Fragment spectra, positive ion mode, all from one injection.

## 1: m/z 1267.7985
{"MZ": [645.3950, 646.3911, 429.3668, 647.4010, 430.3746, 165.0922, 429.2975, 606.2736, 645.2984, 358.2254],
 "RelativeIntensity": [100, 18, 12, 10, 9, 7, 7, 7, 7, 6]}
Best ion formula, uncertain: C70H116NaO18+. This scan alone may not settle the call. Some main peaks are unassigned, so the spectrum may be mixed. RT 450 s.

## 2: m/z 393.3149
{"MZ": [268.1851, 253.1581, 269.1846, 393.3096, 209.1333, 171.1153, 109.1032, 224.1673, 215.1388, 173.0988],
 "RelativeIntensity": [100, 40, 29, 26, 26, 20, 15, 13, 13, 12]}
Best ion formula, uncertain: C28H41O+. This scan alone may not settle the call. Some main peaks are unassigned, so the spectrum may be mixed. RT 616 s.

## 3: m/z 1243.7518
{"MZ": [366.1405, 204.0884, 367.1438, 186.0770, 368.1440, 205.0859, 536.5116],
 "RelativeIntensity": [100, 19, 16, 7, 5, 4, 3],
 "label": ["C14H24NO10+", "C11H12N2O2+•", "", "C8H12NO4+", "", "C12H13O3+", ""]}
Best ion formula, uncertain: C60H111N2O24+. This scan alone may not settle the call. (p = 0.69). RT 554 s.
Chance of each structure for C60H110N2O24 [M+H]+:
- GA1 t18:0/16:1, CCCCCCCCCC=CCCCCC(=O)NC(COC1OC(CO)C(OC2OC(CO)C(OC3OC(CO)C(O)C(OC4OC(CO)C(O)C(O)C4O)C3NC(C)=O)C(O)C2O)C(O)C1O)C(O)C(O)CCCCCCCCCCCCCC 0.11
- Gb4Cer t18:0/16:1, CCCCCCC=CCCCCCCCC(=O)NC(COC1OC(CO)C(OC2OC(CO)C(OC3OC(CO)C(O)C(OC4OC(CO)C(O)C(O)C4NC(C)=O)C3O)C(O)C2O)C(O)C1O)C(O)C(O)CCCCCCCCCCCCCC 0.07
- iGb4Cer t18:0/16:1, CCCCCCC=CCCCCCCCC(=O)NC(COC1OC(CO)C(OC2OC(CO)C(O)C(OC3OC(CO)C(O)C(OC4OC(CO)C(O)C(O)C4NC(C)=O)C3O)C2O)C(O)C1O)C(O)C(O)CCCCCCCCCCCCCC 0.03
- something else 0.79

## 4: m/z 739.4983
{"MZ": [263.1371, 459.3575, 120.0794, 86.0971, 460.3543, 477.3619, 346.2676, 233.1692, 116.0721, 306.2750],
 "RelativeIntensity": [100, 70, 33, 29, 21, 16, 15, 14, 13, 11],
 "label": ["", "C28H47N2O3+", "", "C5H12N+", "C27H46N3O3+", "C23H49N4O6+", "", "", "", "C15H36N3O3+"]}
Ion C42H67N4O7+, likely [M+H]+ of C42H66N4O7; structure open. Class: Carboxylic acids and derivatives. This scan alone may not settle the call. (p = 0.92). RT 474 s.

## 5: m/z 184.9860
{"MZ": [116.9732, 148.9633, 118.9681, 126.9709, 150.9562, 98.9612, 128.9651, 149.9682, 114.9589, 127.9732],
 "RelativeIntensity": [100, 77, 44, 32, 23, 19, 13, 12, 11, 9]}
Reads as inorganic or metal-containing ion. (p = 0.80). RT 821 s.

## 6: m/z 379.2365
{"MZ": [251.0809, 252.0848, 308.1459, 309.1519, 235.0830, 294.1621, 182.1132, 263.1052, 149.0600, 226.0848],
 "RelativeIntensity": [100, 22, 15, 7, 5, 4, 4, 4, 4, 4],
 "label": ["C15H11N2O2+", "", "", "", "", "", "", "", "", ""]}
Tentatively 1,4-bis(pentylamino)anthracene-9,10-dione, CCCCCNc1ccc(NCCCCC)c2c1C(=O)c1ccccc1C2=O or a related isomer (C24H30N2O2, [M+H]+). Class: Anthracenes. (p = 0.51). RT 552 s.
Chance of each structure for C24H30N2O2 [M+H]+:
- 1,4-bis(pentylamino)anthracene-9,10-dione, CCCCCNc1ccc(NCCCCC)c2c1C(=O)c1ccccc1C2=O 0.41
- 1,5-bis(pentylamino)anthracene-9,10-dione, CCCCCNc1cccc2c1C(=O)c1cccc(NCCCCC)c1C2=O 0.05
- something else 0.54

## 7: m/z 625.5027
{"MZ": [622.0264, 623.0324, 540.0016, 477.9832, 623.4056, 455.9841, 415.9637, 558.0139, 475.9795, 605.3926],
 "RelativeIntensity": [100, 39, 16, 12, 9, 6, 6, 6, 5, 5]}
Best ion formula, uncertain: C37H69O7+. Another ion of the same compound would help confirm this. Some main peaks are unassigned, so the spectrum may be mixed. RT 523 s.

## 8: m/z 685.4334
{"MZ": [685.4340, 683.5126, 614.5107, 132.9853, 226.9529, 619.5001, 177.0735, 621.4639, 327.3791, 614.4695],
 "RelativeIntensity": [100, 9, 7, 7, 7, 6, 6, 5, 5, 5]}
Best ion formula, uncertain: C42H63NaO4P+. Another ion of the same compound would help confirm this. RT 697 s.

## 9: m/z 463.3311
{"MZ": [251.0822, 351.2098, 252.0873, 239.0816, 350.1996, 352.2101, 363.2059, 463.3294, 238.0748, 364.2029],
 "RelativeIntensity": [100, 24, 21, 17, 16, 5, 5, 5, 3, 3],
 "label": ["C15H11N2O2+", "", "", "C14H11N2O2+", "C22H26N2O2+•", "", "C23H27N2O2+", "C30H43N2O2+ precursor", "", ""]}
Tentatively 1,4-bis(octylamino)anthracene-9,10-dione, CCCCCCCCNc1ccc(NCCCCCCCC)c2c1C(=O)c1ccccc1C2=O or a related isomer (C30H42N2O2, [M+H]+). Class: Anthracenes. (p = 0.52). RT 639 s.
Chance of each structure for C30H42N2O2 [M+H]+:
- 1,4-bis(octylamino)anthracene-9,10-dione, CCCCCCCCNc1ccc(NCCCCCCCC)c2c1C(=O)c1ccccc1C2=O 0.26
- 1,4-bis(2-ethylhexylamino)anthracene-9,10-dione, CCCCC(CC)CNc1ccc(NCC(CC)CCCC)c2c1C(=O)c1ccccc1C2=O 0.26
- something else 0.48

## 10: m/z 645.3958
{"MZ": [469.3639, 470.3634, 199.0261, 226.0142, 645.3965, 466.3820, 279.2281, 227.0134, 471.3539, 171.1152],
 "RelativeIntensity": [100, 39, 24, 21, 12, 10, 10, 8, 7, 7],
 "label": ["C29H50NaO3+", "", "", "", "C35H58NaO9+ precursor", "C32H50O2+•", "C16H32NaO2+", "", "", ""]}
Best ion formula, uncertain: C35H58NaO9+. (p = 0.65). RT 446 s.

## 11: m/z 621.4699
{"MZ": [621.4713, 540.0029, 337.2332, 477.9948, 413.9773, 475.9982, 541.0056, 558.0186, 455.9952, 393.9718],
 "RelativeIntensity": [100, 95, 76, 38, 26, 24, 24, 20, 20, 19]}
Best ion formula, uncertain: C35H66NaO7+. This scan alone may not settle the call. Some main peaks are unassigned, so the spectrum may be mixed. RT 503 s.

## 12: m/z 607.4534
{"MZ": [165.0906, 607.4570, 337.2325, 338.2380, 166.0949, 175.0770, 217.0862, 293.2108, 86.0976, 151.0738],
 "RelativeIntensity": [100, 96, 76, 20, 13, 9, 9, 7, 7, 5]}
Best ion formula, uncertain: C34H64NaO7+. This scan alone may not settle the call. RT 454 s.

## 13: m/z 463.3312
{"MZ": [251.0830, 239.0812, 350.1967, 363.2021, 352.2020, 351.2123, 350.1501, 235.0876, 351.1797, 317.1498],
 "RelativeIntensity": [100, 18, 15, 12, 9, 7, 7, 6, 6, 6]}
Ion formula C30H43N2O2+; adduct and structure open. This scan alone may not settle the call. RT 636 s.

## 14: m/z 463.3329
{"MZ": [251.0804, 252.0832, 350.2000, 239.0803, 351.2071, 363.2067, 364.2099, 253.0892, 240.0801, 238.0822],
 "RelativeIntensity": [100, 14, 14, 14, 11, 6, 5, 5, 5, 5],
 "label": ["C15H11N2O2+", "", "C22H26N2O2+•", "C14H11N2O2+", "C22H27N2O2+", "C23H27N2O2+", "", "", "C18H10N+", ""]}
Tentatively 1,4-bis(octylamino)anthracene-9,10-dione, CCCCCCCCNc1ccc(NCCCCCCCC)c2c1C(=O)c1ccccc1C2=O or a related isomer (C30H42N2O2, [M+H]+). Class: Anthracenes. (p = 0.52). RT 637 s.
Chance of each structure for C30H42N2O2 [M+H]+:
- 1,4-bis(octylamino)anthracene-9,10-dione, CCCCCCCCNc1ccc(NCCCCCCCC)c2c1C(=O)c1ccccc1C2=O 0.26
- 1,4-bis(2-ethylhexylamino)anthracene-9,10-dione, CCCCC(CC)CNc1ccc(NCC(CC)CCCC)c2c1C(=O)c1ccccc1C2=O 0.26
- something else 0.48

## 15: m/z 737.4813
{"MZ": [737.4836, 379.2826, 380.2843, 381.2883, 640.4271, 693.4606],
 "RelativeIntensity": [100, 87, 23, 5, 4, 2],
 "label": ["C40H66N4NaO7+ precursor", "", "", "", "C35H59N3NaO6+ (C5H7NO lost)", ""]}
Ion C40H66N4NaO7+, likely [M+Na]+ of C40H66N4O7; structure open. Class: Polypeptides. Another ion of the same compound would help confirm this. (p = 0.89). RT 495 s.

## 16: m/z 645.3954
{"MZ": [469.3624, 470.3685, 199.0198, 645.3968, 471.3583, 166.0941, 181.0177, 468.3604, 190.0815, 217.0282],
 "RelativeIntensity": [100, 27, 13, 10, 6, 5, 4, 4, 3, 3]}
Best ion formula, uncertain: C35H58NaO9+. This scan alone may not settle the call. RT 447 s.

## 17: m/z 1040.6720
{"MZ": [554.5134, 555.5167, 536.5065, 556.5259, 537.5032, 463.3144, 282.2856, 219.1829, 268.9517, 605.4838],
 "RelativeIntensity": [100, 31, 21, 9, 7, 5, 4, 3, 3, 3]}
Best ion formula, uncertain: C52H98NO19+. Some main peaks are unassigned, so the spectrum may be mixed. RT 556 s.

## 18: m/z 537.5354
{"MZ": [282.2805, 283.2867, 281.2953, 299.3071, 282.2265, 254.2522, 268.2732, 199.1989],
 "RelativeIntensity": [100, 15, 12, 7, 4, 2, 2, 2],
 "label": ["C18H36NO+", "", "C18H37N2+", "C18H39N2O+", "", "", "", ""]}
Tentatively N-[2-(hexadecanoylamino)ethyl]hexadecanamide, CCCCCCCCCCCCCCCC(=O)NCCNC(=O)CCCCCCCCCCCCCCC or a related isomer (C34H68N2O2, [M+H]+). Class: Fatty Acyls. (p = 0.68). RT 607 s.
Chance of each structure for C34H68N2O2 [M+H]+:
- N-[2-(hexadecanoylamino)ethyl]hexadecanamide, CCCCCCCCCCCCCCCC(=O)NCCNC(=O)CCCCCCCCCCCCCCC 0.68
- something else 0.32

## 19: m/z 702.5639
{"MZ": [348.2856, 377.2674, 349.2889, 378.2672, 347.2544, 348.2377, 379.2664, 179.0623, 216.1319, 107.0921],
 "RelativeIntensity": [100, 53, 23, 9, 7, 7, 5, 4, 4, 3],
 "label": ["", "C23H37O4+", "", "", "", "C17H34NO6+", "", "", "", ""]}
Best ion formula, uncertain: C43H76NO6+. This scan alone may not settle the call. (p = 0.75). RT 472 s.

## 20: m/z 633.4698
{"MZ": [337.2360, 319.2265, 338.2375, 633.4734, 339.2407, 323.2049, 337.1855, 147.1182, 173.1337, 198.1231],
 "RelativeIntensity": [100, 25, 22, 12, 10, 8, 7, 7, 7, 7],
 "label": ["", "C20H31O3+", "", "C36H66NaO7+ precursor", "", "C15H31O7+", "", "", "", ""]}
Best ion formula, uncertain: C36H66NaO7+. (p = 0.71). RT 475 s.
Chance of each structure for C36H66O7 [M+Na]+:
- CCCCCC=CCC(O)C(O)CCCCCCCC(=O)OC(CCCCCCCC(=O)O)C(O)CC=CCCCCC (in silico) 0.06
- CCCCCC=CCC(O)C(O)CCCCCCCC(=O)OC(CC=CCCCCC)C(O)CCCCCCCC(=O)O (in silico) 0.03
- CCCCCCC(O)CC=CCCCCCCC(O)C(=O)OC(CCCCCCC=CCC(O)CCCCCC)C(=O)O (in silico) 0.03
- something else 0.88

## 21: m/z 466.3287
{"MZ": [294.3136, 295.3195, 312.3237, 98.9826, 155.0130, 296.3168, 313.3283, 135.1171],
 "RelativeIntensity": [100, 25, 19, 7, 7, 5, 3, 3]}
Ion formula C23H49NO6P+; adduct and structure open. This scan alone may not settle the call. RT 446 s.

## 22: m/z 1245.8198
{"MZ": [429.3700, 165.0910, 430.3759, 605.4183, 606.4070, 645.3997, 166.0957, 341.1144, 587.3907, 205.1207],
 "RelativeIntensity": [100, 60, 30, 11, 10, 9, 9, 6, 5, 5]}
Best ion formula, uncertain: C70H117O18+. Another ion of the same compound would help confirm this. RT 450 s.

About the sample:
Species: Mus musculus
Mass spectrometer: maXis
Preparation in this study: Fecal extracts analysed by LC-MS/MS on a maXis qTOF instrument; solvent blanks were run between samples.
Method: maXis qTOF, LC-MS/MS
Material: feces
Treatment: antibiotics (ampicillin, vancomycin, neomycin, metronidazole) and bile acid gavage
Time: 24 hours
Data set: Antibiotic Mice Gavage Fecal Longitudinal Study
Tags: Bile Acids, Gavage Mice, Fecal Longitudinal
